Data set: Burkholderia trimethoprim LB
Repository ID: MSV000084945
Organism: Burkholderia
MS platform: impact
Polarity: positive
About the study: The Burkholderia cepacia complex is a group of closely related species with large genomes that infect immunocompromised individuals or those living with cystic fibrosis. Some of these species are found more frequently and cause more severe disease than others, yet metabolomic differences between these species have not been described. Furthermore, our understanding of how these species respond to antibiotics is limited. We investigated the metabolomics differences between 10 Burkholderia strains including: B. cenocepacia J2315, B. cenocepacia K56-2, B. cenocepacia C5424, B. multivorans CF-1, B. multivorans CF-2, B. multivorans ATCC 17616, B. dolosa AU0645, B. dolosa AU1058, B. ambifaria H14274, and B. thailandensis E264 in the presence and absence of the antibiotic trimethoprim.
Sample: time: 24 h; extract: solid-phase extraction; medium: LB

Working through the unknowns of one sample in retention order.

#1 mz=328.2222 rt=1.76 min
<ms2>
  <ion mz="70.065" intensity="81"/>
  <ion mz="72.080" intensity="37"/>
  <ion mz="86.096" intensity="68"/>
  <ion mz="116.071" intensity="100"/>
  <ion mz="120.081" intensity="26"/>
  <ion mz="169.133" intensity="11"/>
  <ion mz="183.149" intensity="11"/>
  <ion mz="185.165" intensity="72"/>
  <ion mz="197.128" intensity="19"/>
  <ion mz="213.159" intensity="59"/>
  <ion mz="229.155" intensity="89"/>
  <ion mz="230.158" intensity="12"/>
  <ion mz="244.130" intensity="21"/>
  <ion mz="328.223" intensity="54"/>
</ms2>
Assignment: [M+H]+ of C16H29N3O4; a weak lead is Leu-Val-Pro, CC(C)CC(N)C(=O)NC(C(=O)N1CCCC1C(=O)O)C(C)C or something close to it. Likely class: Carboxylic acids and derivatives.
Peaks: m/z 70.065 C4H8N+; m/z 72.080 C4H10N+; m/z 86.096 C5H12N+; m/z 116.071 C5H10NO2+; m/z 169.133 C9H17N2O+; m/z 185.165 C10H21N2O+; m/z 197.128 C10H17N2O2+; m/z 213.159 C11H21N2O2+; m/z 229.155 C11H21N2O3+ (C5H9NO lost); m/z 244.130 C10H18N3O4+ (C6H12 lost); m/z 328.223 precursor
Structure candidates for C16H29N3O4 [M+H]+, most likely first: Ile-Val-Pro, CCC(C)C(N)C(=O)NC(C(=O)N1CCCC1C(=O)O)C(C)C, p=14%; Leu-Val-Pro, CC(C)CC(N)C(=O)NC(C(=O)N1CCCC1C(=O)O)C(C)C, p=6%; Val-Ile-Pro, CCC(C)C(NC(=O)C(N)C(C)C)C(=O)N1CCCC1C(=O)O, p=6%; other, p=74%

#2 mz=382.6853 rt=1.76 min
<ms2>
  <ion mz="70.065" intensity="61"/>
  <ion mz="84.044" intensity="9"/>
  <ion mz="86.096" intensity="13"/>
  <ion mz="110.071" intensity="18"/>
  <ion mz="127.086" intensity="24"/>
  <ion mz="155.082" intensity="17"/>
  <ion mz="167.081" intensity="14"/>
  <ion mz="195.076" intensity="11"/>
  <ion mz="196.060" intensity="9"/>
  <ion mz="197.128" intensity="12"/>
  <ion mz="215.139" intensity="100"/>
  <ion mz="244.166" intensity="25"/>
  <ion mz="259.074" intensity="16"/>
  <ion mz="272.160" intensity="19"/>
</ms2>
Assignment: Low-mass fragments fit 86.096 C5H12N+, 84.044 C4H6NO+, 70.065 C4H8N+. Commonly read as 70.065 (proline immonium), though other structures fit.

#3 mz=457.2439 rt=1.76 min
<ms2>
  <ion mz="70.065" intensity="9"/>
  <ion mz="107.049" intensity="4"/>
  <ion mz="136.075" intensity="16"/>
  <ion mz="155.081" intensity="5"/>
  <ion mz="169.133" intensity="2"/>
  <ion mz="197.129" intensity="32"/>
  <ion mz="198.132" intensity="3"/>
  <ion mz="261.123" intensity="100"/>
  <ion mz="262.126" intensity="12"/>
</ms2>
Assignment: [M+H]+ of C24H32N4O5; a weak lead is Mabetailiamide, CC(C)C1NC(=O)C2CCCN2C(=O)C(Cc2ccc(O)cc2)NC(=O)C2CCCN2C1=O or something close to it.
Peaks: m/z 70.065 C4H8N+; m/z 107.049 C7H7O+; m/z 136.075 C8H10NO+; m/z 155.081 C7H11N2O2+; m/z 197.129 C10H17N2O2+; m/z 261.123 C14H17N2O3+
Structure candidates for C24H32N4O5 [M+H]+, most likely first: Mabetailiamide, CC(C)C1NC(=O)C2CCCN2C(=O)C(Cc2ccc(O)cc2)NC(=O)C2CCCN2C1=O, p=60%; other, p=40%

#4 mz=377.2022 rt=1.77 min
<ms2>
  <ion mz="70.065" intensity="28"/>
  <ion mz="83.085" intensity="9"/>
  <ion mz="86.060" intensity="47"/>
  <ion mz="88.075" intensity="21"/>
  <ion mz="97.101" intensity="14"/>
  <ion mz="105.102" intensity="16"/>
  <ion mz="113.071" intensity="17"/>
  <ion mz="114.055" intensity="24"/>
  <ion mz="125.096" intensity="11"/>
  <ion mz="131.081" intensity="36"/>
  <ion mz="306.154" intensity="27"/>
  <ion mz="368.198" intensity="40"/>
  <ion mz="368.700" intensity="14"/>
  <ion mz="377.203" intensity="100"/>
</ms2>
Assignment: Low-mass fragments fit 125.096 C8H13O+, 114.055 C5H8NO2+, 113.071 C5H9N2O+, 105.102 C4H13N2O+, 97.101 C7H13+, 88.075 C4H10NO+, 86.060 C4H8NO+, 83.085 C6H11+, 70.065 C4H8N+. Commonly read as 70.065 (proline immonium), though other structures fit.

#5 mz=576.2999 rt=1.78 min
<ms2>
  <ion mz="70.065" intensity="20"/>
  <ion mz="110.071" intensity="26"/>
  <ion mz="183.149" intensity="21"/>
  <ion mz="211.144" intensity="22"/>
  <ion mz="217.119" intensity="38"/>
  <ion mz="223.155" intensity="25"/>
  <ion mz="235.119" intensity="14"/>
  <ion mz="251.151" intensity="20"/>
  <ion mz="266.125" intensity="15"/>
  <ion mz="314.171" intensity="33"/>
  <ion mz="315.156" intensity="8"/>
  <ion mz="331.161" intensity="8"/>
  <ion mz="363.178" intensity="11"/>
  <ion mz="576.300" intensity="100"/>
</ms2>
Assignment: Tentative composition C28H42N5O8+. A better scan would help confirm this.
Peaks: m/z 70.065 C4H8N+; m/z 110.071 C5H8N3+; m/z 211.144 C11H19N2O2+; m/z 217.119 C9H17N2O4+; m/z 223.155 C11H19N4O+; m/z 235.119 C11H15N4O2+; m/z 251.151 C12H19N4O2+; m/z 314.171 C14H24N3O5+; m/z 315.156 C14H23N2O6+; m/z 331.161 C13H23N4O6+; m/z 576.300 precursor

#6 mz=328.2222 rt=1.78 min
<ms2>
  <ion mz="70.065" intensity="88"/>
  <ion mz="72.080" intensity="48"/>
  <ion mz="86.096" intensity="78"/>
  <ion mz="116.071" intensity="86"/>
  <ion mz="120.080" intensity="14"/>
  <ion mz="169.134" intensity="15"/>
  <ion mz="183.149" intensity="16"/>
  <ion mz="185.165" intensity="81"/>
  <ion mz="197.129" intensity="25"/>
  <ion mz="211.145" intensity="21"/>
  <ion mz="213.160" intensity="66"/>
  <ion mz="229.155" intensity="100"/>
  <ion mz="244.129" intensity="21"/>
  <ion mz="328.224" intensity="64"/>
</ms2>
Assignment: [M+H]+ of C16H29N3O4; a weak lead is Leu-Val-Pro, CC(C)CC(N)C(=O)NC(C(=O)N1CCCC1C(=O)O)C(C)C or something close to it.
Peaks: m/z 70.065 C4H8N+; m/z 72.080 C4H10N+; m/z 86.096 C5H12N+; m/z 116.071 C5H10NO2+; m/z 169.134 C9H17N2O+; m/z 185.165 C10H21N2O+; m/z 197.129 C10H17N2O2+; m/z 211.145 C11H19N2O2+; m/z 213.160 C11H21N2O2+; m/z 229.155 C11H21N2O3+ (C5H9NO lost); m/z 244.129 C10H18N3O4+ (C6H12 lost); m/z 328.224 precursor
Structure candidates for C16H29N3O4 [M+H]+, most likely first: Ile-Val-Pro, CCC(C)C(N)C(=O)NC(C(=O)N1CCCC1C(=O)O)C(C)C, p=14%; Leu-Val-Pro, CC(C)CC(N)C(=O)NC(C(=O)N1CCCC1C(=O)O)C(C)C, p=6%; Val-Ile-Pro, CCC(C)C(NC(=O)C(N)C(C)C)C(=O)N1CCCC1C(=O)O, p=6%; other, p=74%

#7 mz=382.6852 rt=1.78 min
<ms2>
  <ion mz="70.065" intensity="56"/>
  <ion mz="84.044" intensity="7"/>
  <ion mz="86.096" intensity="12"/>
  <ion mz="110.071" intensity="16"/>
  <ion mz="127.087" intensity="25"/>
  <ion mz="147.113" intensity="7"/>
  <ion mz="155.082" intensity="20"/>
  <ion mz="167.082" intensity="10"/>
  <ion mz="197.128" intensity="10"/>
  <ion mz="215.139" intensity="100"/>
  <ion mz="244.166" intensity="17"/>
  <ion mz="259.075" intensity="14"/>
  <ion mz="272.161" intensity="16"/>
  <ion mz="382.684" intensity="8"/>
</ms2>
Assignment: Low-mass fragments fit 86.096 C5H12N+, 84.044 C4H6NO+, 70.065 C4H8N+. Commonly read as 70.065 (proline immonium), though other structures fit.

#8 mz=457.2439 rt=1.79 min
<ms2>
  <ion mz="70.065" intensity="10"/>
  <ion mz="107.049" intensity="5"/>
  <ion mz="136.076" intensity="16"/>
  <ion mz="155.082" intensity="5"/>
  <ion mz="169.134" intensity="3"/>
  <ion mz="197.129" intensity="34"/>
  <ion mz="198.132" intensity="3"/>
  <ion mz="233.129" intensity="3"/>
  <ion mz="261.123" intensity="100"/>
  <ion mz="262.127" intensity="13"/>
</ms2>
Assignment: [M+H]+ of C24H32N4O5; a weak lead is Mabetailiamide, CC(C)C1NC(=O)C2CCCN2C(=O)C(Cc2ccc(O)cc2)NC(=O)C2CCCN2C1=O or something close to it. Likely class: Carboxylic acids and derivatives.
Peaks: m/z 70.065 C4H8N+; m/z 107.049 C7H7O+; m/z 136.076 C8H10NO+; m/z 155.082 C7H11N2O2+; m/z 197.129 C10H17N2O2+; m/z 261.123 C14H17N2O3+
Structure candidates for C24H32N4O5 [M+H]+, most likely first: Mabetailiamide, CC(C)C1NC(=O)C2CCCN2C(=O)C(Cc2ccc(O)cc2)NC(=O)C2CCCN2C1=O, p=60%; other, p=40%

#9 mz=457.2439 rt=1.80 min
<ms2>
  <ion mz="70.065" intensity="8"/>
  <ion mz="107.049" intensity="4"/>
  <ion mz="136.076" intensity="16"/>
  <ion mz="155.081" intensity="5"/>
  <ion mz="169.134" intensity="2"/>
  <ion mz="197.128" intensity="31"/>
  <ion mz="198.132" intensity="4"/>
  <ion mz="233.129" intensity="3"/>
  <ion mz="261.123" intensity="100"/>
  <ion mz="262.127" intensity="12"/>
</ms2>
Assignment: [M+H]+ of C24H32N4O5; a weak lead is Mabetailiamide, CC(C)C1NC(=O)C2CCCN2C(=O)C(Cc2ccc(O)cc2)NC(=O)C2CCCN2C1=O or something close to it. Likely class: Carboxylic acids and derivatives.
Peaks: m/z 70.065 C4H8N+; m/z 107.049 C7H7O+; m/z 136.076 C8H10NO+; m/z 155.081 C7H11N2O2+; m/z 197.128 C10H17N2O2+; m/z 261.123 C14H17N2O3+
Structure candidates for C24H32N4O5 [M+H]+, most likely first: Mabetailiamide, CC(C)C1NC(=O)C2CCCN2C(=O)C(Cc2ccc(O)cc2)NC(=O)C2CCCN2C1=O, p=60%; other, p=40%

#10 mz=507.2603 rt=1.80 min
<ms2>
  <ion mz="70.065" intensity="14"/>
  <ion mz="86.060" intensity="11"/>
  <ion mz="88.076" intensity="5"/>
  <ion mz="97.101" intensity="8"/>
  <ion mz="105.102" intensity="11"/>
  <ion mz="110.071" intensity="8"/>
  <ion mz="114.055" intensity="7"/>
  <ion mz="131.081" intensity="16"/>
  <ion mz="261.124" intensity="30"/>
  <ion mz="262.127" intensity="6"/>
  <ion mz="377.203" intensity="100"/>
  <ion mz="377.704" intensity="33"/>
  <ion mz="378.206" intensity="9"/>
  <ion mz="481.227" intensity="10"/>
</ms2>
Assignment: Low-mass fragments fit 131.081 C5H11N2O2+, 114.055 C5H8NO2+, 105.102 C4H13N2O+, 97.101 C7H13+, 88.076 C4H10NO+, 86.060 C4H8NO+, 70.065 C4H8N+.

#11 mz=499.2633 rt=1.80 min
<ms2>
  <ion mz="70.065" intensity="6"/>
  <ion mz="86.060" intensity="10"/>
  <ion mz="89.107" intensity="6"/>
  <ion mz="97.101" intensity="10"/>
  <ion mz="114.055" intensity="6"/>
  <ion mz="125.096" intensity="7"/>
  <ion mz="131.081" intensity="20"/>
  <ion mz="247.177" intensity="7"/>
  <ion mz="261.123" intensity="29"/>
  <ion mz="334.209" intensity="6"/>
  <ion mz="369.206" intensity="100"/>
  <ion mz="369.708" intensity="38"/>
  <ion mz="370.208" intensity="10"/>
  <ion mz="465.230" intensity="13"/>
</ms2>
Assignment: Low-mass fragments fit 131.081 C5H11N2O2+, 114.055 C5H8NO2+, 97.101 C7H13+, 89.107 C4H13N2+, 86.060 C4H8NO+, 70.065 C4H8N+.

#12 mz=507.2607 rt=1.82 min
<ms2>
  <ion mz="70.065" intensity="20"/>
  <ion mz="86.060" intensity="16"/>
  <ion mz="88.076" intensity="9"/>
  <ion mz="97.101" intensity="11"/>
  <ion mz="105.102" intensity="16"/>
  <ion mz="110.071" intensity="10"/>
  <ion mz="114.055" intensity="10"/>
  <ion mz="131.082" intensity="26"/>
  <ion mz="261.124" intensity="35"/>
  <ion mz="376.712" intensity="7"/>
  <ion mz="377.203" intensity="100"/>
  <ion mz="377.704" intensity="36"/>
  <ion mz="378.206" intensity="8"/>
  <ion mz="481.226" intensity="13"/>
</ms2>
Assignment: Tentative composition C25H39N4O5S+. This spectrum alone may not be enough to confirm it.
Peaks: m/z 70.065 C4H8N+; m/z 86.060 C4H8NO+; m/z 88.076 C4H10NO+; m/z 97.101 C7H13+; m/z 105.102 C4H13N2O+; m/z 110.071 C5H8N3+; m/z 114.055 C5H8NO2+; m/z 131.082 C5H11N2O2+; m/z 261.124 C14H17N2O3+; m/z 377.203 C24H29N2S+

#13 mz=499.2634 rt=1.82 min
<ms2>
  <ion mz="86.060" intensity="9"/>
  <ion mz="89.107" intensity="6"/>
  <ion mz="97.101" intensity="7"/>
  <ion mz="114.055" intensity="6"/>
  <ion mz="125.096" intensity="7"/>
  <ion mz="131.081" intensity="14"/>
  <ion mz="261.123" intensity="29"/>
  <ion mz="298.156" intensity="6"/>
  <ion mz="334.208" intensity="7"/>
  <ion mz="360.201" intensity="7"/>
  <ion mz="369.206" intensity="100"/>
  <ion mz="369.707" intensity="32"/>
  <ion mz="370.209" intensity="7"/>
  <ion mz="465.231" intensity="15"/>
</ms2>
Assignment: Low-mass fragments fit 125.096 C8H13O+, 114.055 C5H8NO2+, 97.101 C7H13+, 89.107 C4H13N2+, 86.060 C4H8NO+.

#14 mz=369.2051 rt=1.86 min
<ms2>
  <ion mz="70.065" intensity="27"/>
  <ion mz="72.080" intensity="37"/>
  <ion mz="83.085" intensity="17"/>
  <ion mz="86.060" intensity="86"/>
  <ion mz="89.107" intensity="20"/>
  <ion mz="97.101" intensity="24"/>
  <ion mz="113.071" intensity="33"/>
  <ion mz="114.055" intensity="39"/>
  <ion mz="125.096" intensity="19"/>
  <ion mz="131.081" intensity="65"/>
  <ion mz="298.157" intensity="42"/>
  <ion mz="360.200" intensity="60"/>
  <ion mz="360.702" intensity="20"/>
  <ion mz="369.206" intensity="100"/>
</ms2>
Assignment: Low-mass fragments fit 131.081 C5H11N2O2+, 114.055 C5H8NO2+, 113.071 C5H9N2O+, 97.101 C7H13+, 89.107 C4H13N2+, 86.060 C4H8NO+, 83.085 C6H11+, 72.080 C4H10N+, 70.065 C4H8N+. Commonly read as 70.065 (proline immonium), though other structures fit.

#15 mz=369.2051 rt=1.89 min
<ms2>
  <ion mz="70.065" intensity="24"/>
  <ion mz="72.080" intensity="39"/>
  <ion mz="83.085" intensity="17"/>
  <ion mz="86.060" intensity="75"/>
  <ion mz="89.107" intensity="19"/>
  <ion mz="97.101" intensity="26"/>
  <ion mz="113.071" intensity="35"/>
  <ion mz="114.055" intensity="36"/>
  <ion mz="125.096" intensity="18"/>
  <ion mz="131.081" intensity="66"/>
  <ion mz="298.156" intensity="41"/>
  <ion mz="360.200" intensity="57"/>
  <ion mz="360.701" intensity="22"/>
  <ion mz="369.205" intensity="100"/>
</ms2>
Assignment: Low-mass fragments fit 131.081 C5H11N2O2+, 114.055 C5H8NO2+, 113.071 C5H9N2O+, 97.101 C7H13+, 89.107 C4H13N2+, 86.060 C4H8NO+, 83.085 C6H11+, 72.080 C4H10N+, 70.065 C4H8N+. Commonly read as 70.065 (proline immonium), though other structures fit.

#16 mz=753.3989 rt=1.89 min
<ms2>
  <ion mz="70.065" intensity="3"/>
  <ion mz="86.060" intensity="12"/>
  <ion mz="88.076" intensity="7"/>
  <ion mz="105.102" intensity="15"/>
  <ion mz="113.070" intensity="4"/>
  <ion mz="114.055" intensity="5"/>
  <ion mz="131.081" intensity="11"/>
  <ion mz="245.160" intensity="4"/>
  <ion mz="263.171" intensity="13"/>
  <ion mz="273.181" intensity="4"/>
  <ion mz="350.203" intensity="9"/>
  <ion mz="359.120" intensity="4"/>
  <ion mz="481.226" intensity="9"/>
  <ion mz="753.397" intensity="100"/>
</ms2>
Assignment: Low-mass fragments fit 131.081 C5H11N2O2+, 114.055 C5H8NO2+, 113.070 C5H9N2O+, 105.102 C4H13N2O+, 88.076 C4H10NO+, 86.060 C4H8NO+, 70.065 C4H8N+. Commonly read as 70.065 (proline immonium), though other structures fit.

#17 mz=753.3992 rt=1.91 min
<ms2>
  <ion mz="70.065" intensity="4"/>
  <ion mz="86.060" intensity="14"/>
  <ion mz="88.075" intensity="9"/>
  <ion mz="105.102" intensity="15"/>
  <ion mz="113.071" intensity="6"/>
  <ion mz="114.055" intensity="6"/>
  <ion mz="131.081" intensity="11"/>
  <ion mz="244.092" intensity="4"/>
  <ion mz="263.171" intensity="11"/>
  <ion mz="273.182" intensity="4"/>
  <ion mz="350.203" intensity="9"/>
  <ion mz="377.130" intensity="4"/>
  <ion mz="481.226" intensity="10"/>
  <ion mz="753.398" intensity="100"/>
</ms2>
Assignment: Low-mass fragments fit 131.081 C5H11N2O2+, 114.055 C5H8NO2+, 113.071 C5H9N2O+, 105.102 C4H13N2O+, 88.075 C4H10NO+, 86.060 C4H8NO+, 70.065 C4H8N+. Commonly read as 70.065 (proline immonium), though other structures fit.

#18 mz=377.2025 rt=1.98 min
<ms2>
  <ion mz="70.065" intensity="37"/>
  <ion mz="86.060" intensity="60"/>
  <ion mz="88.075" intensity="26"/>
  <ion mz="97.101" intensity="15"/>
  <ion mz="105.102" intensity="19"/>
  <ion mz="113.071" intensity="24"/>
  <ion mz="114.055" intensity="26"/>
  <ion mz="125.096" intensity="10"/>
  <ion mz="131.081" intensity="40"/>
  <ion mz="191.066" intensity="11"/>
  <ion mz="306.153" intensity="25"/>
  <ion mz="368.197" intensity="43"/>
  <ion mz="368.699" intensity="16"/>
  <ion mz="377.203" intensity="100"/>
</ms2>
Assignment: Low-mass fragments fit 114.055 C5H8NO2+, 113.071 C5H9N2O+, 105.102 C4H13N2O+, 97.101 C7H13+, 88.075 C4H10NO+, 86.060 C4H8NO+, 70.065 C4H8N+. Commonly read as 70.065 (proline immonium), though other structures fit.

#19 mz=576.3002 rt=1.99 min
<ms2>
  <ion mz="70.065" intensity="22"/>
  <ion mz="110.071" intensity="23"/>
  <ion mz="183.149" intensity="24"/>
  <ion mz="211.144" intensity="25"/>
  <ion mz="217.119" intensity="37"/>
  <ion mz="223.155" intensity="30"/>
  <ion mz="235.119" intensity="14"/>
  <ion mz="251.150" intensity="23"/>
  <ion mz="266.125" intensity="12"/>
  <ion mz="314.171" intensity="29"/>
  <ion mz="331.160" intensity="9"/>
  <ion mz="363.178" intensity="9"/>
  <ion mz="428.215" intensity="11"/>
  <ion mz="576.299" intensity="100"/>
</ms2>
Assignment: Low-mass fragments fit 110.071 C5H8N3+, 70.065 C4H8N+. Commonly read as 110.071 (histidine immonium), 70.065 (proline immonium), though other structures fit.

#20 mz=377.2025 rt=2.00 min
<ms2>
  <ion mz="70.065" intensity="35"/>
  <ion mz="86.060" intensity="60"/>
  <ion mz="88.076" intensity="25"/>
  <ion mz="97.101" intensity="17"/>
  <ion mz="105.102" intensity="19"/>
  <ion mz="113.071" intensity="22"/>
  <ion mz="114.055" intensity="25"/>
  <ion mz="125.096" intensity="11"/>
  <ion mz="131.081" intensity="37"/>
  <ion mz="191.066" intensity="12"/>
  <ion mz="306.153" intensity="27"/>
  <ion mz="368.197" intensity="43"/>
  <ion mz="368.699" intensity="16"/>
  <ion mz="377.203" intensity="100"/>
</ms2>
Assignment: Low-mass fragments fit 131.081 C5H11N2O2+, 114.055 C5H8NO2+, 113.071 C5H9N2O+, 105.102 C4H13N2O+, 97.101 C7H13+, 88.076 C4H10NO+, 86.060 C4H8NO+, 70.065 C4H8N+. Commonly read as 70.065 (proline immonium), though other structures fit.

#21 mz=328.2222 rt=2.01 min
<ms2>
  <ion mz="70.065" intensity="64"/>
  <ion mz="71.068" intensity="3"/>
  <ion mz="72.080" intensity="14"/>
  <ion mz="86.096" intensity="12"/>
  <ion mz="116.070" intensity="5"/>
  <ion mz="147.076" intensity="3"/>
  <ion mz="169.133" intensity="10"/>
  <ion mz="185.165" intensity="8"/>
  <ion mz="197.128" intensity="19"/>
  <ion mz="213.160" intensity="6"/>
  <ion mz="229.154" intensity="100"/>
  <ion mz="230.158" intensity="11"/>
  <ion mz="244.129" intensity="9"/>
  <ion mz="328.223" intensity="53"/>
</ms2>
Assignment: [M+H]+ of C16H29N3O4; a weak lead is Diprotin B, CC(C)CC(NC(=O)C1CCCN1C(=O)C(N)C(C)C)C(=O)O or something close to it. Likely class: Carboxylic acids and derivatives.
Peaks: m/z 70.065 C4H8N+; m/z 72.080 C4H10N+; m/z 86.096 C5H12N+; m/z 116.070 C5H10NO2+; m/z 169.133 C9H17N2O+; m/z 185.165 C10H21N2O+; m/z 197.128 C10H17N2O2+; m/z 213.160 C11H21N2O2+; m/z 229.154 C11H21N2O3+ (C5H9NO lost); m/z 244.129 C10H18N3O4+ (C6H12 lost); m/z 328.223 precursor
Structure candidates for C16H29N3O4 [M+H]+, most likely first: Diprotin B, CC(C)CC(NC(=O)C1CCCN1C(=O)C(N)C(C)C)C(=O)O, p=30%; CCC(C)C(NC(=O)C1CCCN1C(=O)C(N)C(C)C)C(=O)O, p=11%; other, p=59%

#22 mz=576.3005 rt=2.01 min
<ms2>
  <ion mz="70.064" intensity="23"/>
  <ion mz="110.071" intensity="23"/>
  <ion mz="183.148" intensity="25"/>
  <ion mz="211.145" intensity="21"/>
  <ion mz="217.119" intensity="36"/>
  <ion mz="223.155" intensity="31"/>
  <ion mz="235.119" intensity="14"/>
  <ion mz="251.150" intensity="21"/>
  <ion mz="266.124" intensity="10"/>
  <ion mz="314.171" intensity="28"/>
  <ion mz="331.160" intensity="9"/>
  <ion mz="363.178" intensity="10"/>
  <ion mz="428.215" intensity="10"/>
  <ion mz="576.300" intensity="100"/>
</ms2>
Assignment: Tentative composition C23H42N7O10+. This spectrum alone may not be enough to confirm it.
Peaks: m/z 70.064 C4H8N+; m/z 110.071 C5H8N3+; m/z 211.145 C11H19N2O2+; m/z 428.215 C18H30N5O7+; m/z 576.300 precursor

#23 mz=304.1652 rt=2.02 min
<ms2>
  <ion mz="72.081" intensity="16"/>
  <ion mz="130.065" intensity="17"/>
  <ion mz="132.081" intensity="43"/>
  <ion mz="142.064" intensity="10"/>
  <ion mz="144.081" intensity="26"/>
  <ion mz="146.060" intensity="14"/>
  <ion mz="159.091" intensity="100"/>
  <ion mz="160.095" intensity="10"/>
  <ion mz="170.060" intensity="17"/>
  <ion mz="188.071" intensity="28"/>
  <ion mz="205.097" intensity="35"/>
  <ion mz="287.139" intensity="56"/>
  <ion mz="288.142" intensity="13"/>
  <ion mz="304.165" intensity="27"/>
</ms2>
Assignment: [M+H]+ of C16H21N3O3; a weak lead is tryptophylvaline, CC(C)C(NC(=O)C(N)Cc1c[nH]c2ccccc12)C(=O)O or something close to it. Likely class: Carboxylic acids and derivatives.
Peaks: m/z 72.081 C4H10N+; m/z 130.065 C9H8N+; m/z 132.081 C9H10N+; m/z 142.064 C10H8N+; m/z 144.081 C10H10N+; m/z 146.060 C9H8NO+; m/z 159.091 C10H11N2+; m/z 170.060 C11H8NO+; m/z 188.071 C11H10NO2+; m/z 205.097 C11H13N2O2+ (C5H9NO lost); m/z 287.139 C16H19N2O3+ (NH3 lost); m/z 304.165 precursor
Structure candidates for C16H21N3O3 [M+H]+, most likely first: tryptophylvaline, CC(C)C(NC(=O)C(N)Cc1c[nH]c2ccccc12)C(=O)O, p=56%; Val-trp, CC(C)C(N)C(=O)NC(Cc1c[nH]c2ccccc12)C(=O)O, p=11%; other, p=33%

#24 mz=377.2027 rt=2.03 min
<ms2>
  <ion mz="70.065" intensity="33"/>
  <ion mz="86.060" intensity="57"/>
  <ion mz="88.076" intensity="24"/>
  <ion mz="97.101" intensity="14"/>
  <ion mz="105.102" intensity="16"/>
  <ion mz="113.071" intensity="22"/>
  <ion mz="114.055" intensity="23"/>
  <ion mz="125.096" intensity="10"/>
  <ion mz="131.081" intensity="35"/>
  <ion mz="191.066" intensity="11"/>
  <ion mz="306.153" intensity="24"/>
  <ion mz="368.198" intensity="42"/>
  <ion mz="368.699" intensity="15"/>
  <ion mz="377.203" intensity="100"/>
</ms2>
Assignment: Low-mass fragments fit 131.081 C5H11N2O2+, 114.055 C5H8NO2+, 113.071 C5H9N2O+, 105.102 C4H13N2O+, 97.101 C7H13+, 88.076 C4H10NO+, 86.060 C4H8NO+, 70.065 C4H8N+. Commonly read as 70.065 (proline immonium), though other structures fit.

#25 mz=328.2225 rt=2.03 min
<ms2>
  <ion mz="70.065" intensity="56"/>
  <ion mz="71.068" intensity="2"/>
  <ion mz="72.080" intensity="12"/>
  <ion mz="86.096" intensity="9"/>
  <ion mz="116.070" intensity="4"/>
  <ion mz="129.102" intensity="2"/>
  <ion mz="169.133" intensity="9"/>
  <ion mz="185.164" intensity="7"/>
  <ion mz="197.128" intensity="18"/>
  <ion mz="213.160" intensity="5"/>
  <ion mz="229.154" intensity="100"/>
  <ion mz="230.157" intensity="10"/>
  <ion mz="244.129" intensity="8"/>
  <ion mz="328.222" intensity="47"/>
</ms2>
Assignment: [M+H]+ of C16H29N3O4; a weak lead is Diprotin B, CC(C)CC(NC(=O)C1CCCN1C(=O)C(N)C(C)C)C(=O)O or something close to it. Likely class: Carboxylic acids and derivatives.
Peaks: m/z 70.065 C4H8N+; m/z 72.080 C4H10N+; m/z 86.096 C5H12N+; m/z 169.133 C9H17N2O+; m/z 185.164 C10H21N2O+; m/z 197.128 C10H17N2O2+; m/z 213.160 C11H21N2O2+; m/z 229.154 C11H21N2O3+ (C5H9NO lost); m/z 244.129 C10H18N3O4+ (C6H12 lost); m/z 328.222 precursor
Structure candidates for C16H29N3O4 [M+H]+, most likely first: Diprotin B, CC(C)CC(NC(=O)C1CCCN1C(=O)C(N)C(C)C)C(=O)O, p=30%; CCC(C)C(NC(=O)C1CCCN1C(=O)C(N)C(C)C)C(=O)O, p=11%; other, p=59%

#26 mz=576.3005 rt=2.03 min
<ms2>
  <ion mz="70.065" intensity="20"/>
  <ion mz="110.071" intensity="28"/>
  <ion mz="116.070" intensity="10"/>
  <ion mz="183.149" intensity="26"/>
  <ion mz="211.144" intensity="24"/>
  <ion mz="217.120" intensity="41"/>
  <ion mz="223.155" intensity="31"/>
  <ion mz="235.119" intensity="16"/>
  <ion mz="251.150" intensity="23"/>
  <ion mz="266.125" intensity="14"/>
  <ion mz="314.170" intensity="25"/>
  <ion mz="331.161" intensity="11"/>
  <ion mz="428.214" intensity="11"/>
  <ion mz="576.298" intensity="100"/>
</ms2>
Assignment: Low-mass fragments fit 116.070 C5H10NO2+, 70.065 C4H8N+. Commonly read as 70.065 (proline immonium), though other structures fit.

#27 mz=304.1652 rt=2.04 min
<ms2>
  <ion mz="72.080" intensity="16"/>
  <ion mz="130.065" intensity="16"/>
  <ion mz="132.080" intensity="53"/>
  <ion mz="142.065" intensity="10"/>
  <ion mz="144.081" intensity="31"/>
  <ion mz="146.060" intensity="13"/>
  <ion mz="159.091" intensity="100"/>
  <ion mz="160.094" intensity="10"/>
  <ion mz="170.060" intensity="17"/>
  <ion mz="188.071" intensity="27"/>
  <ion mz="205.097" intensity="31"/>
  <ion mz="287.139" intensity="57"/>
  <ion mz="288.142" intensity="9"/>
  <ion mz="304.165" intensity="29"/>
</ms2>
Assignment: [M+H]+ of C16H21N3O3; a weak lead is tryptophylvaline, CC(C)C(NC(=O)C(N)Cc1c[nH]c2ccccc12)C(=O)O or something close to it. Likely class: Carboxylic acids and derivatives.
Peaks: m/z 72.080 C4H10N+; m/z 130.065 C9H8N+; m/z 132.080 C9H10N+; m/z 142.065 C10H8N+; m/z 144.081 C10H10N+; m/z 146.060 C9H8NO+; m/z 159.091 C10H11N2+; m/z 170.060 C11H8NO+; m/z 188.071 C11H10NO2+; m/z 205.097 C11H13N2O2+ (C5H9NO lost); m/z 287.139 C16H19N2O3+ (NH3 lost); m/z 304.165 precursor
Structure candidates for C16H21N3O3 [M+H]+, most likely first: tryptophylvaline, CC(C)C(NC(=O)C(N)Cc1c[nH]c2ccccc12)C(=O)O, p=57%; Val-trp, CC(C)C(N)C(=O)NC(Cc1c[nH]c2ccccc12)C(=O)O, p=11%; other, p=32%

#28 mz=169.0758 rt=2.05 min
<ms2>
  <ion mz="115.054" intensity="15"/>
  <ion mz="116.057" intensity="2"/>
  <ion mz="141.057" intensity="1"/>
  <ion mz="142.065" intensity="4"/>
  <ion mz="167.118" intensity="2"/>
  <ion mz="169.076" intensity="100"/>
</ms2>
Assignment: [M+H]+ of C11H8N2; best candidate, uncertain: Norharman, c1ccc2c(c1)[nH]c1cnccc12. Likely class: Indoles and derivatives.
Peaks: m/z 115.054 C9H7+ (C2H2N2 lost); m/z 142.065 C10H8N+ (HCN lost); m/z 169.076 precursor
Structure candidates for C11H8N2 [M+H]+, most likely first: Norharman, c1ccc2c(c1)[nH]c1cnccc12, p=55%; 5-Carboline, c1ccc2c(c1)[nH]c1ccncc12, p=4%; other, p=41%

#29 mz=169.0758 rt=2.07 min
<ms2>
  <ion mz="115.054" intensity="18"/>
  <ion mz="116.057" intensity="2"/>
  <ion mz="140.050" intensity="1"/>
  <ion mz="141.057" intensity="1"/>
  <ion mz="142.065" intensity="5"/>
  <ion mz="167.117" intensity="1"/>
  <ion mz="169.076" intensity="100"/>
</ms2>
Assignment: [M+H]+ of C11H8N2; best candidate, uncertain: Norharman, c1ccc2c(c1)[nH]c1cnccc12. Likely class: Indoles and derivatives.
Peaks: m/z 115.054 C9H7+ (C2H2N2 lost); m/z 140.050 C10H6N+ (CH3N lost); m/z 142.065 C10H8N+ (HCN lost); m/z 169.076 precursor
Structure candidates for C11H8N2 [M+H]+, most likely first: Norharman, c1ccc2c(c1)[nH]c1cnccc12, p=54%; 5-Carboline, c1ccc2c(c1)[nH]c1ccncc12, p=4%; other, p=42%
